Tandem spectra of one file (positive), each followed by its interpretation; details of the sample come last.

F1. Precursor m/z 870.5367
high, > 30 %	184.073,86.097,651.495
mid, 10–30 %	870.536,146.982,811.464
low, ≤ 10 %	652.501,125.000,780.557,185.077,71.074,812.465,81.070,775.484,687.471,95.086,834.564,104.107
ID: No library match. No confident formula. Neutral losses: C3H9N to 811.464. Small ions: 86.097 C5H12N+. RT = 5.8 min

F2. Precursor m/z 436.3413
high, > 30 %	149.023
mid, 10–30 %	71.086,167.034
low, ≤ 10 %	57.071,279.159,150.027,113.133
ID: C26H46NO4+; most likely C26H42O4 as [M+NH4]+. No structure assigned. RT = 5.7 min.
Peaks: 279.159 C16H23O4+; 167.034 C8H7O4+; 149.023 C8H5O3+; 71.086 C5H11+; 57.071 C4H9+
Possible structures for C26H42O4 [M+NH4]+ (probability): 0.11 Dinonyl phthalate, CCCCCCCCCOC(=O)c1ccccc1C(=O)OCCCCCCCCC; 0.05 Octyl decyl phthalate, CCCCCCCCCCOC(=O)c1ccccc1C(=O)OCCCCCCCC; 0.04 1-O-heptyl 2-O-undecyl benzene-1,2-dicarboxylate, CCCCCCCCCCCOC(=O)c1ccccc1C(=O)OCCCCCCC; 0.03 bis(2-ethylheptyl) benzene-1,2-dicarboxylate, CCCCCC(CC)COC(=O)c1ccccc1C(=O)OCC(CC)CCCCC; 0.77 other

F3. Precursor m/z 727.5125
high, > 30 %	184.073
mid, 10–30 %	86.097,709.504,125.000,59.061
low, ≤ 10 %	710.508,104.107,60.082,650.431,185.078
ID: Best ion formula, uncertain: C38H74NNaO8P+. What was isolated is the M+1 isotope of that ion. RT = 5.8 min

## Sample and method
Species: Homo sapiens
Study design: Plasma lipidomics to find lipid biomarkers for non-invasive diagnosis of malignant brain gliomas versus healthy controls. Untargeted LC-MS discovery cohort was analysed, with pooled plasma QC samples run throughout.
Material: plasma
Extract: chloroform/methanol (2:1)
Data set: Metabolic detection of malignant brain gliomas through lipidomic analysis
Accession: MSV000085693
